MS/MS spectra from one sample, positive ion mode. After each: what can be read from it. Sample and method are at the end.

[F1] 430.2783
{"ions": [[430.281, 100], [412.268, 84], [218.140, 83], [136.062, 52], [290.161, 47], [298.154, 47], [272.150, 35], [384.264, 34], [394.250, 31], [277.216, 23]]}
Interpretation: Losses from the precursor: H2O to 412.268. Small ions: 136.062 C5H6N5+. Elutes at 189 s.

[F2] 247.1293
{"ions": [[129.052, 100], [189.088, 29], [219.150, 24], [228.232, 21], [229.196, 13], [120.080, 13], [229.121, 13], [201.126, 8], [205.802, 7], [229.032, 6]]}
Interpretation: Losses from the precursor: H2O to 229.121. Elutes at 195 s.

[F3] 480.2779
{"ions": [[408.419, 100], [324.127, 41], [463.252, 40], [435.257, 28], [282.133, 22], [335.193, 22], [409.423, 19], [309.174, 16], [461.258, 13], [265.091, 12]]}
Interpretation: The ion is C21H39N5NaO6+. This scan alone may not settle the call. (p = 0.95). Elutes at 197 s.
Peaks:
m/z 463.252 C21H36N4NaO6+ (NH3 lost)
m/z 435.257 C20H36N4NaO5+ (CH3NO lost)
m/z 335.193 C16H28N2NaO4+
m/z 324.127 C11H19N5NaO5+
m/z 282.133 C14H20NO5+
m/z 265.091 C9H14N4NaO4+

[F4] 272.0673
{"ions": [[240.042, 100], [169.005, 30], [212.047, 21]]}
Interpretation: C12H15ClNO4+; most likely C12H14ClNO4 as [M+H]+. No structure assigned. (p = 0.71). Elutes at 198 s.
Peaks:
m/z 240.042 C11H11ClNO3+ (CH4O lost)
m/z 212.047 C10H11ClNO2+ (C2H4O2 lost)
m/z 169.005 C8H6ClO2+

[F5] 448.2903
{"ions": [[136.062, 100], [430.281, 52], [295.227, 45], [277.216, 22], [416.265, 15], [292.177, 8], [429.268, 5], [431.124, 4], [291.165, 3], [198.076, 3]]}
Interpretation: C23H38N5O4+; most likely C23H37N5O4 as [M+H]+. No structure assigned. (p = 0.70). Elutes at 200 s.
Peaks:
m/z 430.281 C23H36N5O3+ (H2O lost)
m/z 416.265 C22H34N5O3+ (CH4O lost)
m/z 295.227 C18H31O3+
m/z 277.216 C18H29O2+
m/z 136.062 C5H6N5+

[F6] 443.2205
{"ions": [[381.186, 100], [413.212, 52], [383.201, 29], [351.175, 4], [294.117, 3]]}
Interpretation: Tentative composition C16H32N6NaO7+. (p = 0.66). Elutes at 200 s.
Peaks:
m/z 413.212 C15H30N6NaO6+ (CH2O lost)
m/z 383.201 C14H28N6NaO5+ (C2H4O2 lost)
m/z 381.186 C14H26N6NaO5+ (C2H6O2 lost)
m/z 351.175 C13H24N6NaO4+ (C3H8O3 lost)

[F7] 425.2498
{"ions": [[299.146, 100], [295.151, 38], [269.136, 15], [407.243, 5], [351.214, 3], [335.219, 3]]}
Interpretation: Tentative composition C21H38NaO7+. (p = 0.77). Elutes at 201 s.
Peaks:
m/z 299.146 C13H24NaO6+
m/z 295.151 C14H24NaO5+
m/z 269.136 C12H22NaO5+

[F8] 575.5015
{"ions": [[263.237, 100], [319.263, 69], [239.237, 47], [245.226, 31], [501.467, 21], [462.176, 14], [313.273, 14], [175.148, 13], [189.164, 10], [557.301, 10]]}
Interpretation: Tentative composition C37H67O4+. Elutes at 203 s.
Peaks:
m/z 501.467 C34H61O2+ (C3H6O2 lost)
m/z 319.263 C21H35O2+
m/z 313.273 C19H37O3+
m/z 263.237 C18H31O+
m/z 245.226 C18H29+
m/z 239.237 C16H31O+
m/z 189.164 C14H21+
m/z 175.148 C13H19+

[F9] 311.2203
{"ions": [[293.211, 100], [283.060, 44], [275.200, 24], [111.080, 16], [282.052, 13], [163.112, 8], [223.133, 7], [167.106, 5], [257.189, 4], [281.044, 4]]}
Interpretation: C18H31O4+; most likely C18H30O4 as [M+H]+. No structure assigned. (p = 0.73). Elutes at 206 s.
Peaks:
m/z 293.211 C18H29O3+ (H2O lost)
m/z 275.200 C18H27O2+ (2 H2O lost)
m/z 257.189 C18H25O+ (3 H2O lost)
m/z 223.133 C13H19O3+ (C5H12O lost)
m/z 167.106 C10H15O2+
m/z 163.112 C11H15O+
m/z 111.080 C7H11O+

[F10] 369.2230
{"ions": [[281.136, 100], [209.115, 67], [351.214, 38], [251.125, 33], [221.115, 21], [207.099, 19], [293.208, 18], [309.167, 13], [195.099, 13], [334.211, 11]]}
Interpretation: Tentatively the lipid FA 18:1;O4 (C18H34O6, [M+Na]+). (p = 0.60). Elutes at 208 s.
Peaks:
m/z 351.214 C18H32NaO5+ (H2O lost)
m/z 309.167 C15H26NaO5+ (C3H8O lost)
m/z 293.208 C16H30NaO3+ (C2H4O3 lost)
m/z 281.136 C13H22NaO5+ (C5H12O lost)
m/z 251.125 C12H20NaO4+
m/z 221.115 C11H18NaO3+
m/z 209.115 C10H18NaO3+
m/z 207.099 C10H16NaO3+
m/z 195.099 C9H16NaO3+

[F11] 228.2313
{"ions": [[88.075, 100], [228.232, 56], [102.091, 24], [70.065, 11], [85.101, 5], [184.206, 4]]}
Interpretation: Likely Tetradecanamide, CCCCCCCCCCCCCC(N)=O or a close isomer (C14H29NO, [M+H]+). (p = 0.77). Elutes at 209 s.
Peaks:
m/z 228.232 C14H30NO+ precursor
m/z 102.091 C5H12NO+
m/z 88.075 C4H10NO+
m/z 85.101 C6H13+
m/z 70.065 C4H8N+
Ranked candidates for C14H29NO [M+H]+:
Tetradecanamide, CCCCCCCCCCCCCC(N)=O, p=77%
something else, p=23%

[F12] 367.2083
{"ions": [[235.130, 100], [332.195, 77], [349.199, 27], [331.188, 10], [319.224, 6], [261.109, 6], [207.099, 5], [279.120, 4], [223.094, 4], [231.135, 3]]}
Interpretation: Tentative composition C18H32NaO6+. This scan alone may not settle the call. (p = 0.62). Elutes at 211 s.
Peaks:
m/z 349.199 C18H30NaO5+ (H2O lost)
m/z 279.120 C13H20NaO5+ (C5H12O lost)
m/z 235.130 C12H20NaO3+
m/z 223.094 C10H16NaO4+
m/z 207.099 C10H16NaO3+

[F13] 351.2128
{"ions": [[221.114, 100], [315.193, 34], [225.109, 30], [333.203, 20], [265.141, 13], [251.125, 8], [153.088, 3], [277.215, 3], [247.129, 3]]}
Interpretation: Candidate ion formulas, none certain: C18H32NaO5+ (91% of fragment height). If right, neutral C18H32O5, [M+Na]+. Under C18H32NaO5+: peaks explained: 333.203 C18H30NaO4+, 265.141 C13H22NaO4+, 251.125 C12H20NaO4+, 225.109 C10H18NaO4+, 221.114 C11H18NaO3+. Losses from the precursor: H2O to 333.203, 2 H2O to 315.193. Elutes at 214 s.

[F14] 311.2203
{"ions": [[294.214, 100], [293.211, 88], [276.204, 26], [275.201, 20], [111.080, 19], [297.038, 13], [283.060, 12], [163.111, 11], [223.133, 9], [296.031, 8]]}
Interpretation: Tentative composition C18H31O4+. Some main peaks are unassigned, so the spectrum may be mixed. Elutes at 215 s.

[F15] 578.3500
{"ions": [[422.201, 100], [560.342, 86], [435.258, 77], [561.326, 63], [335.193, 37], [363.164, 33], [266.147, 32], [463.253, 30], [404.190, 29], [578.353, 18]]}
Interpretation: [M+Na]+ of C27H49N5O7; a weak lead is CCCCCCCCCC(O)CC(=O)NC(CC(N)=O)C(=O)NC(CCC(N)=O)C(=O)NC(C=O)CC(C)C or something close to it. (p = 0.50). Elutes at 217 s.
Peaks:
m/z 578.353 C27H49N5NaO7+ precursor
m/z 561.326 C27H46N4NaO7+ (NH3 lost)
m/z 560.342 C27H47N5NaO6+ (H2O lost)
m/z 463.253 C21H36N4NaO6+
m/z 435.258 C20H36N4NaO5+
m/z 422.201 C17H29N5NaO6+
m/z 404.190 C17H27N5NaO5+
m/z 363.164 C15H24N4NaO5+
m/z 335.193 C16H28N2NaO4+
m/z 266.147 C11H21N3NaO3+
Ranked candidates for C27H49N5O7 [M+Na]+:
CCCCCCCCCC(O)CC(=O)NC(CC(N)=O)C(=O)NC(CCC(N)=O)C(=O)NC(C=O)CC(C)C, p=41%
something else, p=59%

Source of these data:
Organism or sample type: Aspergillus sp. 3G and Phellinus noxius
Mass spectrometer: LTQ Orbitrap Elite
Preparation in this study: Coculture extract analysed by LC-MS/MS on an LTQ Orbitrap Elite in positive mode.
Strain: 3G
Treatment: co-culture with Phellinus noxius
Method: positive mode, LTQ Orbitrap Elite
Title: Aspergillus 3G cocultured with Phellinus noxius
Tags: Aspergillus, Phellinus, fellutamides
